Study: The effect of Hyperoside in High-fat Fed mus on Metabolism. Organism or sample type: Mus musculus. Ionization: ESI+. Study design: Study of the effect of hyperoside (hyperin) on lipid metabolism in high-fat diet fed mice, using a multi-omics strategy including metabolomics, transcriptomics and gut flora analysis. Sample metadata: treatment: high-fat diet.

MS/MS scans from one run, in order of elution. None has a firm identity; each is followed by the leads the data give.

MsmsSpectrum(Spectrum=1, PrecMz=410.2891, Z="1+", RtSeconds=664, mzs=[375.2524, 374.2386, 358.2450, 357.2418, 356.2295, 339.2312, 321.2207, 293.2102, 287.2002, 275.2000, 269.1895, 147.0439, 109.1012, 95.0859], intensities=[5, 5, 5, 100, 8, 73, 34, 6, 21, 7, 29, 5, 4, 5], ann=["C23H35O4+ (H2O + NH3 lost)", "", "", "C23H33O3+ (2 H2O + NH3 lost)", "", "C23H31O2+ (H9NO3 lost)", "C23H29O+ (H11NO4 lost)", "C18H29O3+", "", "C18H27O2+", "", "C9H7O2+", "C8H13+", "C7H11+"])
-> Likely formula C23H36O5 ([M+NH4]+, ion C23H40NO5+). Class: Steroids and steroid derivatives. Estimated probability 0.87.
Structure candidates for C23H36O5 [M+NH4]+, most likely first: 19% CC(CC(=O)O)C1CCC2C3C(O)CC4CC(=O)CCC4(C)C3CC(O)C12C; 7% CC12CCC(=O)CC1CC(O)C1C2CC(O)C2(C)C(CCCC(=O)O)CCC12; 6% CC(CCC(=O)O)C1CCC2C3C(O)CC4CC(O)CCC4(C)C3CC3OC312; 4% 20,22-dihydrodigoxigenin, CC12CCC(O)CC1CCC1C2CC(O)C2(C)C(C3COC(=O)C3)CCC12O; 64% not listed

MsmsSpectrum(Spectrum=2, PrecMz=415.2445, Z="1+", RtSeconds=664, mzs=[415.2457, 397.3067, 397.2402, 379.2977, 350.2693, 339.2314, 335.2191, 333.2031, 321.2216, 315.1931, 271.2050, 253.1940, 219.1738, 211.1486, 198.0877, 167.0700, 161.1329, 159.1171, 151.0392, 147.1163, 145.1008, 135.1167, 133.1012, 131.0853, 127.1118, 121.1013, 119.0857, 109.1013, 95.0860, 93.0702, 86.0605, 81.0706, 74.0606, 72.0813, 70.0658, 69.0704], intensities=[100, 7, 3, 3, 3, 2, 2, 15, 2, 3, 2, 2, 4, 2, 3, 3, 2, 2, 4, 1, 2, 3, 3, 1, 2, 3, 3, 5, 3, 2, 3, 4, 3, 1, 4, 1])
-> Low-mass fragments fit 161.1329 C12H17+, 159.1171 C12H15+, 147.1163 C11H15+, 145.1008 C11H13+, 135.1167 C10H15+, 133.1012 C10H13+, 131.0853 C10H11+, 127.1118 C8H15O+, 121.1013 C9H13+, 119.0857 C9H11+, 109.1013 C8H13+, 95.0860 C7H11+, 93.0702 C7H9+, 86.0605 C4H8NO+, 69.0704 C5H9+.

MsmsSpectrum(Spectrum=3, PrecMz=655.2349, Z="1+", RtSeconds=665, mzs=[655.2343, 611.2404, 475.1572, 474.1490, 429.1532, 413.1556, 411.1438, 399.1408, 313.1147, 287.1373, 261.0728, 249.0729, 248.0648, 247.0578, 205.0469], intensities=[100, 6, 6, 6, 8, 31, 6, 35, 11, 8, 19, 23, 31, 6, 86], ann=["C32H40NaO13+ (precursor)", "", "C22H28NaO10+", "", "", "", "C23H23O7+", "C20H24NaO7+", "", "", "C12H14NaO5+", "C11H14NaO5+", "C11H13NaO5+•", "C11H12NaO5+", "C9H10NaO4+"])
-> Tentative composition C32H40NaO13+. Estimated probability 0.78.

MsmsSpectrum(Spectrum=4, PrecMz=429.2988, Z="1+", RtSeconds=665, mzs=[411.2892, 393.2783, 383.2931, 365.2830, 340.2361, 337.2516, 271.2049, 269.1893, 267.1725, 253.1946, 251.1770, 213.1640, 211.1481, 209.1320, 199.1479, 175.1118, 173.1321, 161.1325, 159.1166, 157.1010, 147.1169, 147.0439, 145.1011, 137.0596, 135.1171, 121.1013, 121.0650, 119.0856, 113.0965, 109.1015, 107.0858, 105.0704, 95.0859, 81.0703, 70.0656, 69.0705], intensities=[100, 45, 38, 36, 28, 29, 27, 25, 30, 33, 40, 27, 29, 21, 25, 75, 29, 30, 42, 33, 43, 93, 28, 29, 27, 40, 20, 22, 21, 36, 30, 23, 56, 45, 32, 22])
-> Mass differences fit H2O to 411.2892, 2 H2O to 393.2783, CH2O2 to 383.2931, CH2O2 + H2O to 365.2830. Low-mass fragments fit 173.1321 C13H17+, 161.1325 C12H17+, 159.1166 C12H15+, 157.1010 C12H13+, 147.1169 C11H15+, 145.1011 C11H13+, 137.0596 C8H9O2+, 135.1171 C10H15+, 121.1013 C9H13+, 121.0650 C8H9O+, 119.0856 C9H11+, 113.0965 C7H13O+, 109.1015 C8H13+, 107.0858 C8H11+, 95.0859 C7H11+, 81.0703 C6H9+.

MsmsSpectrum(Spectrum=5, PrecMz=510.2874, Z="1+", RtSeconds=665, mzs=[510.2860, 493.2855, 492.2769, 475.2496, 474.2668, 446.2700, 403.2295, 387.2521, 385.2192, 371.2575, 367.2089, 353.2477, 351.2296, 343.2625, 335.2374, 195.1376, 161.1318, 159.1167, 158.0267, 157.1009, 95.0859], intensities=[43, 10, 100, 16, 22, 5, 11, 8, 20, 21, 10, 25, 7, 6, 5, 5, 4, 5, 6, 4, 4], ann=["C27H44NO6S+ (precursor)", "C27H43NO5S+•", "C27H42NO5S+ (H2O lost)", "", "C27H40NO4S+ (2 H2O lost)", "", "C24H35O3S+", "C24H35O4+", "C24H33O2S+", "C24H35O3+", "C24H31OS+", "C24H33O2+", "", "C23H35O2+", "C24H31O+", "C12H19O2+", "C12H17+", "C12H15+", "C6H8NO2S+", "C12H13+", "C7H11+"])
-> Tentative composition C27H44NO6S+. The call may need more than this one scan. Estimated probability 0.51.

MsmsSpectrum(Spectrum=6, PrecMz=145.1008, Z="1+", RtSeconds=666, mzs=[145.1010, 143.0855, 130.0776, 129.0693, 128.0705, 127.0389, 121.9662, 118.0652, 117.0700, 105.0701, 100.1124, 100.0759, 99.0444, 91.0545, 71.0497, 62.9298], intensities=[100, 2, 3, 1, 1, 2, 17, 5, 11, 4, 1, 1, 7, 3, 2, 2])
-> Tentative composition C11H13+. Possibly formed in the source.

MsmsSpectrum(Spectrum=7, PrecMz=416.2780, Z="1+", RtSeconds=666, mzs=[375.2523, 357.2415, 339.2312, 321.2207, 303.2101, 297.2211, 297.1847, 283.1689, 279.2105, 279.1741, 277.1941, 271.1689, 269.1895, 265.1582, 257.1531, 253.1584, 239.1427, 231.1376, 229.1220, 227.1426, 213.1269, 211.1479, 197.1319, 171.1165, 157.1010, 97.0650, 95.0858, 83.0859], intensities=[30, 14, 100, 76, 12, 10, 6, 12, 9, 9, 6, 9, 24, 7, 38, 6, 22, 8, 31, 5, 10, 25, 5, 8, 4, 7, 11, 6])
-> Candidate ion formulas, none certain: C25H38NO4+ 0.82. The first would be C25H37NO4 as [M+H]+. Under C25H38NO4+: main product ions: 375.2523 C23H35O4+, 357.2415 C23H33O3+, 339.2312 C23H31O2+, 321.2207 C23H29O+, 303.2101 C23H27+, 297.2211 C21H29O+, 297.1847 C20H25O2+, 283.1689 C19H23O2+, 279.2105 C21H27+, 271.1689 C18H23O2+, 269.1895 C19H25O+, 257.1531 C17H21O2+, 253.1584 C18H21O+, 239.1427 C17H19O+, 231.1376 C15H19O2+, 229.1220 C15H17O2+, 227.1426 C16H19O+, 213.1269 C15H17O+, 211.1479 C16H19+, 197.1319 C15H17+, 171.1165 C13H15+, 157.1010 C12H13+, 97.0650 C6H9O+, 95.0858 C7H11+, 83.0859 C6H11+.

MsmsSpectrum(Spectrum=8, PrecMz=305.2255, Z="1+", RtSeconds=667, mzs=[305.2260, 263.1794, 249.1635, 235.1477, 223.1480, 221.1324, 211.1479, 209.1323, 197.1322, 195.1167, 183.1168, 181.1010, 171.1165, 169.1009, 161.1322, 159.1165, 157.1010, 155.0854, 149.1324, 147.1166, 145.1009, 143.0854, 135.1169, 131.0854, 123.1168, 121.1013, 119.0856, 113.0598, 109.1014, 109.0650, 107.0857, 105.0701, 97.0650, 95.0859, 93.0702, 81.0703], intensities=[100, 6, 17, 8, 6, 4, 4, 13, 8, 17, 6, 7, 5, 6, 16, 6, 16, 13, 6, 6, 5, 6, 5, 12, 5, 7, 7, 4, 13, 9, 8, 11, 4, 10, 5, 8], ann=["C23H29+ (precursor)", "C20H23+ (C3H6 lost)", "C19H21+ (C4H8 lost)", "C18H19+ (C5H10 lost)", "C17H19+ (C6H10 lost)", "C17H17+ (C6H12 lost)", "C16H19+ (C7H10 lost)", "C16H17+ (C7H12 lost)", "C15H17+", "C15H15+", "C14H15+", "C14H13+", "C13H15+", "C13H13+", "C12H17+", "C12H15+", "C12H13+", "C12H11+", "C11H17+", "C11H15+", "C11H13+", "C11H11+", "C10H15+", "C10H11+", "C9H15+", "C9H13+", "C9H11+", "", "C8H13+", "", "C8H11+", "C8H9+", "", "C7H11+", "C7H9+", "C6H9+"])
-> Tentative composition C23H29+. Estimated probability 0.53.
